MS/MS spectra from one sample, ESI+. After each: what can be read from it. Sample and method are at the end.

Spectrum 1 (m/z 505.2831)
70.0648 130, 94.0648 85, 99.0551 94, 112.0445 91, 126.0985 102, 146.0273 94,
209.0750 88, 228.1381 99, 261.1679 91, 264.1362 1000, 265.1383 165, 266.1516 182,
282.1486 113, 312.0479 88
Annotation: [2M+Na]+ of C16H19NO; best candidate, uncertain: 2-[(E)-hept-1-enyl]-1H-quinolin-4-one, CCCCCC=Cc1cc(=O)c2ccccc2[nH]1. Another ion of the same compound would help confirm this. Confidence 0.56. Elutes at 784 s.
Peak assignments: 70.0648 C4H8N+; 94.0648 C6H8N+; 99.0551 C4H7N2O+; 228.1381 C15H18NO+; 264.1362 C16H19NNaO+; 266.1516 C16H21NNaO+; 282.1486 C18H20NO2+

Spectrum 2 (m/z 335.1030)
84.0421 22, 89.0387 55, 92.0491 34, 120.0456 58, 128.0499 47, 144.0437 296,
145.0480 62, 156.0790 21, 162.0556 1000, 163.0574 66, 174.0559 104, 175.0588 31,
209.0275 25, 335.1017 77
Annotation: [M+H]+ of C19H14N2O4; best candidate, uncertain: O=c1[nH]c2ccccc2c(O)c1Cc1c(O)c2ccccc2[nH]c1=O. Confidence 0.53. Elutes at 793 s.
Structure candidates for C19H14N2O4 [M+H]+, most likely first: O=c1[nH]c2ccccc2c(O)c1Cc1c(O)c2ccccc2[nH]c1=O, p=0.53; not listed, p=0.47
Peak assignments: 89.0387 C7H5+; 128.0499 C9H6N+; 144.0437 C9H6NO+; 162.0556 C9H8NO2+; 174.0559 C10H8NO2+; 335.1017 precursor

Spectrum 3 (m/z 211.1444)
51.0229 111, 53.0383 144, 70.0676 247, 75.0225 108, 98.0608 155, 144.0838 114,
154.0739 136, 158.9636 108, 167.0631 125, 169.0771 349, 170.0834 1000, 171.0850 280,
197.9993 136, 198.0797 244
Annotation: Tentative composition C11H19N2O2+. Some main peaks are unassigned, so the spectrum may be mixed. Elutes at 794 s.

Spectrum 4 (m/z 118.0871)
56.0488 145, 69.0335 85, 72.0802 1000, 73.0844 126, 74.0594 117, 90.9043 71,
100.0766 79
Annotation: Small ions: 74.0594 C3H8NO+, 72.0802 C4H10N+. No formula scored well. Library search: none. Elutes at 804 s.

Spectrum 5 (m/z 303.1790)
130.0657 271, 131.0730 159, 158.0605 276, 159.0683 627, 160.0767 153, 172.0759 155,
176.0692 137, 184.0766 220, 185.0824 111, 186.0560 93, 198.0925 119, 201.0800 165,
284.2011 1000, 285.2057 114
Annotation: Tentative composition C18H24NO3+. What was isolated is the M+1 isotope of that ion. Confidence 0.72. Elutes at 806 s.

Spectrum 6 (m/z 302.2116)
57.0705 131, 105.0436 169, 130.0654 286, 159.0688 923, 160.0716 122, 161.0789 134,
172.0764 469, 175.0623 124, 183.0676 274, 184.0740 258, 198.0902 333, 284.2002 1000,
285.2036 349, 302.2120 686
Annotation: Likely formula C19H27NO2 ([M+H]+, ion C19H28NO2+). Confidence 0.80. Elutes at 817 s.
Structure candidates for C19H27NO2 [M+H]+, most likely first: 2-(10-hydroxydecyl)-1H-quinolin-4-one, O=c1cc(CCCCCCCCCCO)[nH]c2ccccc12, p=0.10; not listed, p=0.90
Peak assignments: 57.0705 C4H9+; 130.0654 C9H8N+; 159.0688 C10H9NO+•; 172.0764 C11H10NO+; 175.0623 C10H9NO2+•; 284.2002 C19H26NO+ loss of H2O; 302.2120 precursor

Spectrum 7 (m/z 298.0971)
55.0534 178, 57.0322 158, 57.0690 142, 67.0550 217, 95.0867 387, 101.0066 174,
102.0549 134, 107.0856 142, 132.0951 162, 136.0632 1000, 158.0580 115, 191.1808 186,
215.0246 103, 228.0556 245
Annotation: Tentatively 5'-methylthioadenosine, CSCC1OC(n2cnc3c(N)ncnc32)C(O)C1O or a related isomer (C11H15N5O3S, [M+H]+). Confidence 0.55. Elutes at 821 s.
Structure candidates for C11H15N5O3S [M+H]+, most likely first: 5'-methylthioadenosine, CSCC1OC(n2cnc3c(N)ncnc32)C(O)C1O, p=0.34; CSC1C(O)C(CO)OC1n1cnc2c(N)ncnc21, p=0.07; CC1(n2cnc3c(N)ncnc32)OC(CO)C(O)C1S, p=0.05; not listed, p=0.54
Peak assignments: 55.0534 C4H7+; 57.0690 C4H9+; 67.0550 C5H7+; 101.0066 C4H5OS+; 102.0549 C4H8NO2+; 107.0856 C8H11+; 136.0632 C7H8N2O+•; 158.0580 C8H6N4+•; 228.0556 C7H10N5O2S+ loss of C4H6O

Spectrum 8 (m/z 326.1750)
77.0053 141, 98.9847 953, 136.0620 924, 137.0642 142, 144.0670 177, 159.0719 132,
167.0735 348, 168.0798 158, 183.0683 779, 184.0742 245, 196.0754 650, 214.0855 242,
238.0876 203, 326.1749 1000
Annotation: Composition C20H24NO3+; not identified further. This scan alone may not settle the call. Elutes at 828 s.

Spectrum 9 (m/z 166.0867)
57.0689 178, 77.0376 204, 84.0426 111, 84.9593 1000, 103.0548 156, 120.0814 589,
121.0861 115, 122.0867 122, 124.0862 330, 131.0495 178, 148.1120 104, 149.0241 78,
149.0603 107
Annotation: Composition C9H12NO2+; not identified further. Some main peaks are unassigned, so the spectrum may be mixed. Elutes at 831 s.

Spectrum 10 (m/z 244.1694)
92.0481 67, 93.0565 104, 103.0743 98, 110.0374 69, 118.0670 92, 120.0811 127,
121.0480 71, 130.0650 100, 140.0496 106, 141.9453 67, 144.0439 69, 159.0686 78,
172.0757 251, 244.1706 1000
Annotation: Tentatively HHQ, CCCCCCCc1cc(=O)c2ccccc2[nH]1 or a related isomer (C16H21NO, [M+H]+). Elutes at 874 s.

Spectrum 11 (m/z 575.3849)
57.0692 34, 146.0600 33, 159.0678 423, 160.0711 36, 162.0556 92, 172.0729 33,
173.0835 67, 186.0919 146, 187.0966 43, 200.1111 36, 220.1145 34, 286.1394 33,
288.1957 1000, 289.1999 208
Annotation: Likely formula C18H25NO2 ([2M+H]+, ion C36H51N2O4+). Another ion of the same compound would help confirm this. Confidence 0.78. Elutes at 901 s.
Peak assignments: 159.0678 C10H9NO+•; 162.0556 C9H8NO2+; 186.0919 C12H12NO+; 288.1957 C18H26NO2+

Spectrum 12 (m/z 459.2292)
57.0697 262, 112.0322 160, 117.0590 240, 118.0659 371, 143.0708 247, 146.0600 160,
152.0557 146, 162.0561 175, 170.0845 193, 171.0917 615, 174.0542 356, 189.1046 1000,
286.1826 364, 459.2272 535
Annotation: Small ions: 171.0917 C11H11N2+, 143.0708 C7H11O3+, 57.0697 C4H9+. No formula scored well. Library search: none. Elutes at 902 s.

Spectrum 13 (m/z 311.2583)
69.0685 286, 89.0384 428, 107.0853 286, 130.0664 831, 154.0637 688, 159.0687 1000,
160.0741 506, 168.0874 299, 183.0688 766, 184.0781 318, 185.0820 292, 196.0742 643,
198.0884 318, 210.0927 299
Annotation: Small ions: 107.0853 C8H11+, 89.0384 C7H5+. No formula scored well. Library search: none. Elutes at 908 s.

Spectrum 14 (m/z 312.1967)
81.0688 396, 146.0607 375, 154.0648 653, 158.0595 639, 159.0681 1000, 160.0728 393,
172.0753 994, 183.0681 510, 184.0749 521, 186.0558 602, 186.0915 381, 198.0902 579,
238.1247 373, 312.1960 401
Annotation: Ranked ion formulas (unconfirmed): C20H26NO2+, score 0.70. If right, neutral C20H25NO2, [M+H]+. Assuming C20H26NO2+: assigned ions: 186.0915 C12H12NO+, 186.0558 C11H8NO2+, 184.0749 C12H10NO+, 172.0753 C11H10NO+, 158.0595 C10H8NO+, 154.0648 C11H8N+, 146.0607 C9H8NO+. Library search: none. Elutes at 908 s.

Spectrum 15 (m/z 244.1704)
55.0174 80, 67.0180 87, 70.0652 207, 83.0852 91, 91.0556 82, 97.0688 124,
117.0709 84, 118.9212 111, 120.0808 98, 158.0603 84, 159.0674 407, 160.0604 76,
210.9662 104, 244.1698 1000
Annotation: Likely formula C16H21NO ([M+H]+, ion C16H22NO+). This scan alone may not settle the call. Confidence 0.83. Elutes at 908 s.
Structure candidates for C16H21NO [M+H]+, most likely first: HHQ, CCCCCCCc1cc(=O)c2ccccc2[nH]1, p=0.16; 2-hexyl-3-methyl-1H-quinolin-4-one, CCCCCCc1[nH]c2ccccc2c(=O)c1C (in silico), p=0.04; not listed, p=0.80
Peak assignments: 55.0174 C3H3O+; 67.0180 C4H3O+; 70.0652 C4H8N+; 83.0852 C6H11+; 117.0709 C9H9+; 120.0808 C8H10N+; 158.0603 C10H8NO+ loss of C6H14; 159.0674 C10H9NO+•; 244.1698 precursor

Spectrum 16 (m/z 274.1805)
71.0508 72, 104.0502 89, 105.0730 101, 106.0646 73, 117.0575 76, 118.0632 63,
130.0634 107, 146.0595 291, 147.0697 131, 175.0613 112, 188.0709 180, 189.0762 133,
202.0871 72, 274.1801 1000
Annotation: Likely formula C17H23NO2 ([M+H]+, ion C17H24NO2+). Elutes at 985 s.

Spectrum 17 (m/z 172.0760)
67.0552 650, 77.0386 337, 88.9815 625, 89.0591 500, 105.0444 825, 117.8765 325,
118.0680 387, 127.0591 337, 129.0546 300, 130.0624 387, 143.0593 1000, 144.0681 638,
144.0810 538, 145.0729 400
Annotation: Tentative composition C11H10NO+. May be an in-source fragment. Some main peaks are unassigned, so the spectrum may be mixed. Elutes at 1002 s.

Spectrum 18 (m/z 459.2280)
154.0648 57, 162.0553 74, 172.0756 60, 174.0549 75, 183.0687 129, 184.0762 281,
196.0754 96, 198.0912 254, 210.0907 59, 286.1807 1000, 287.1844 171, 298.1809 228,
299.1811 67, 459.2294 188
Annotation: Likely formula C28H30N2O4 ([M+H]+, ion C28H31N2O4+). Confidence 0.73. Elutes at 1039 s.
Peak assignments: 154.0648 C11H8N+; 162.0553 C9H8NO2+; 172.0756 C11H10NO+; 174.0549 C10H8NO2+; 183.0687 C12H9NO+•; 184.0762 C12H10NO+; 196.0754 C13H10NO+; 198.0912 C13H12NO+; 210.0907 C14H12NO+; 286.1807 C18H24NO2+; 298.1809 C19H24NO2+; 459.2294 precursor

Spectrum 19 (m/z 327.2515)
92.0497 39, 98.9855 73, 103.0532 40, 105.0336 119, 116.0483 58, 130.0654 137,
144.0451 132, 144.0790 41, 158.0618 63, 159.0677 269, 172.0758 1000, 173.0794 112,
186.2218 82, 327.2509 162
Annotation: Likely formula C22H31NO ([M+H]+, ion C22H32NO+). What was isolated is the M+1 isotope of that ion. Confidence 0.80. Elutes at 1047 s.

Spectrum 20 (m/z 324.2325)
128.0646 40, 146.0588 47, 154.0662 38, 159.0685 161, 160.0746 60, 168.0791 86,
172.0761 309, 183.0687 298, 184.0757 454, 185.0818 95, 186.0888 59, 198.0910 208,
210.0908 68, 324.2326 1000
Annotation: Ranked ion formulas (unconfirmed): C22H30NO+, score 0.92. If right, neutral C22H29NO, [M+H]+. Assuming C22H30NO+: main product ions: 210.0908 C14H12NO+, 198.0910 C13H12NO+, 184.0757 C12H10NO+, 172.0761 C11H10NO+, 154.0662 C11H8N+. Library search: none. Elutes at 1050 s.

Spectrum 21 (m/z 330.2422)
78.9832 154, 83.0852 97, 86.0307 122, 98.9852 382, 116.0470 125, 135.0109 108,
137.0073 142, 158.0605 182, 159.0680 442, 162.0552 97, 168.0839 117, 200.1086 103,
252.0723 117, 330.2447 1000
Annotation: Tentative composition C21H32NO2+. Another ion of the same compound would help confirm this. Elutes at 1052 s.

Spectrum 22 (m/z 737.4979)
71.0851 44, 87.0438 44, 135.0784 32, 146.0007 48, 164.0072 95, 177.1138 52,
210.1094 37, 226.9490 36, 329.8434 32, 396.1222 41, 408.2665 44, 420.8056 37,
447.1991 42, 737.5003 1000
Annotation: Small ions: 87.0438 C4H7O2+, 71.0851 C5H11+. No formula scored well. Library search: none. Elutes at 1075 s.

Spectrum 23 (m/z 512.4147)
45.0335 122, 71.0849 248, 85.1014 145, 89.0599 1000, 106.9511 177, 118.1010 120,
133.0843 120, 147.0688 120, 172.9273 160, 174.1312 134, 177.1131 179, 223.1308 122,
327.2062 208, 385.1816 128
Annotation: Small ions: 89.0599 C4H9O2+, 85.1014 C6H13+, 45.0335 C2H5O+. No formula scored well. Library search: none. Elutes at 1080 s.

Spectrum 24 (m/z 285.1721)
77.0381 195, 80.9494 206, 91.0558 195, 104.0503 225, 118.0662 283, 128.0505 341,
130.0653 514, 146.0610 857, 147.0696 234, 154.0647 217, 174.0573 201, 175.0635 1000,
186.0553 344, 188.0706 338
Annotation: Small ions: 130.0653 C9H8N+, 77.0381 C6H5+. No formula scored well. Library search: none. Elutes at 1098 s.

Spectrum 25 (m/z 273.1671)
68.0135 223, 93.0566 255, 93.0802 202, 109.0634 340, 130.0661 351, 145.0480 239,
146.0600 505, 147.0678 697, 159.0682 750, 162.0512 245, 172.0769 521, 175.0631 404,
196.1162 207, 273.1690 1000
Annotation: Small ions: 68.0135 C3H2NO+. No formula scored well. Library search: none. Elutes at 1260 s.

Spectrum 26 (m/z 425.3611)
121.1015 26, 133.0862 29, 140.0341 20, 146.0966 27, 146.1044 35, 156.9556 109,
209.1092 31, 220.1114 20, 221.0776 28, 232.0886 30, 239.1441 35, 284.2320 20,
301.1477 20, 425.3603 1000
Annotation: Small ions: 146.0966 C10H12N+, 140.0341 C6H6NO3+, 133.0862 C6H13O3+, 121.1015 C9H13+. No formula scored well. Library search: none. Elutes at 1343 s.

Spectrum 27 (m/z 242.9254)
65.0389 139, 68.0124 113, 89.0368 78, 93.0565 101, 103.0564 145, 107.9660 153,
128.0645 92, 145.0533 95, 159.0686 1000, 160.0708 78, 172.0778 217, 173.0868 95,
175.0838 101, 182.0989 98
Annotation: No formula scored well. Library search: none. Elutes at 1391 s.

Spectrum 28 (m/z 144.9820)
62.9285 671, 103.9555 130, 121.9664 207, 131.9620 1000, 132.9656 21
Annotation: Likely inorganic or metal-containing ion. Confidence 0.80. Elutes at 1597 s.

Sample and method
Species: Pseudomonas aeruginosa
Acquired on: timsTOF Pro
Method: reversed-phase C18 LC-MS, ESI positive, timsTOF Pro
Medium: LB medium
Strain: isolate F2030
Time: grown to OD600 about 2
Extract: methanol
Material: bacterial cell pellet
Study: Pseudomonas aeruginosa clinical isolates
